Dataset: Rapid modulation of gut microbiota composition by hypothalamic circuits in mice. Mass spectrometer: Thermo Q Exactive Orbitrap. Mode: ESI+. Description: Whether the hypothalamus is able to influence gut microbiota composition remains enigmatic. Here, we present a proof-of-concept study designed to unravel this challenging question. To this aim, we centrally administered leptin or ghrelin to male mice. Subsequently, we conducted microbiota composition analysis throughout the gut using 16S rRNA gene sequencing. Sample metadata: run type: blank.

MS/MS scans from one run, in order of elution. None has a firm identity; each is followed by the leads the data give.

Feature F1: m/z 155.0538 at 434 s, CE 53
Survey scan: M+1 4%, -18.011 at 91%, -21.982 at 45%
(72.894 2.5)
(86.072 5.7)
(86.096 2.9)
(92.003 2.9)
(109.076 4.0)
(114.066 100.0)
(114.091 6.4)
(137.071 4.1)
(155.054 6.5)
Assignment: No formula scored well. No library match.

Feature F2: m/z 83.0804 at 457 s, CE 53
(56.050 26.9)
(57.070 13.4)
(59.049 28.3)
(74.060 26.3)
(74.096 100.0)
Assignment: No formula scored well. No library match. The spectrum may be mixed.

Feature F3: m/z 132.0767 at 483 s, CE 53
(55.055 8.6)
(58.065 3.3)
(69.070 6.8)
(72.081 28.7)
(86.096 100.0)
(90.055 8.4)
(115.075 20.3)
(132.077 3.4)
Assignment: The ion is C4H10N3O2+. Much of the strong signal is not assigned to this ion. The spectrum may be mixed.

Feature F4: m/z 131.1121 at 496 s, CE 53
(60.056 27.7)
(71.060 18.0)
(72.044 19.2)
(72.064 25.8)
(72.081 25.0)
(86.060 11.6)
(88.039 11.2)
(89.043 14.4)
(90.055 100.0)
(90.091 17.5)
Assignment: The ion is C4H12N5+. What was isolated is the M+1 isotope of that ion. The spectrum may be mixed.

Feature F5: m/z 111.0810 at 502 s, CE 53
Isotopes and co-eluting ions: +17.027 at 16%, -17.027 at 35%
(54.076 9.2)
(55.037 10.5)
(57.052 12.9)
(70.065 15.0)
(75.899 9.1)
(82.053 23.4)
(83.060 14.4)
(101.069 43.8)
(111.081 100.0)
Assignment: No formula scored well. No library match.

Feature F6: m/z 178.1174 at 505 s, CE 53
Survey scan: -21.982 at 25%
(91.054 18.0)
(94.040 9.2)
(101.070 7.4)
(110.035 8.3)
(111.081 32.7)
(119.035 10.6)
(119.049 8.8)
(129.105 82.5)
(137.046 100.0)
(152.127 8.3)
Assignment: No formula scored well. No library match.

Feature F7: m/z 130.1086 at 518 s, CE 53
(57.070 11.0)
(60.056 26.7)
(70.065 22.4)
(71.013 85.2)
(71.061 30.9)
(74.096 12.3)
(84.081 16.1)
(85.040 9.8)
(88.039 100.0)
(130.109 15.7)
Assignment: Likely formula C4H11N5 ([M+H]+, ion C4H12N5+). Much of the strong signal is not assigned to this ion. The spectrum may be mixed.

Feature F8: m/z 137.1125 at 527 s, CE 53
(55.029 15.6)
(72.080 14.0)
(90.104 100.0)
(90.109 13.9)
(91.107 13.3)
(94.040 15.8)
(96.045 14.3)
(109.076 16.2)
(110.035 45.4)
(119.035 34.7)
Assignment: No formula scored well. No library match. The spectrum may be mixed.
